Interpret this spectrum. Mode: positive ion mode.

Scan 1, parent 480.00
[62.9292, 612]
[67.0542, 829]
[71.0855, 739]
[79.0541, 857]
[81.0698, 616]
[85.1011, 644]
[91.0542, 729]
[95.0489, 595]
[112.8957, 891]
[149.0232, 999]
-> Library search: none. No formula scored well. Fragments with one fitting formula: 149.0232 C8H5O3+, 95.0489 C6H7O+, 91.0542 C7H7+, 85.1011 C6H13+, 81.0698 C6H9+, 79.0541 C6H7+, 71.0855 C5H11+, 67.0542 C5H7+. Possible markers: 149.0232 (phthalate), 91.0542 (benzyl or tropylium). Retention time: 26.0 min.

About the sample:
This injection: run type: blank; method: pre-defined method, reversed-phase LC-HRMS
Tags: Network
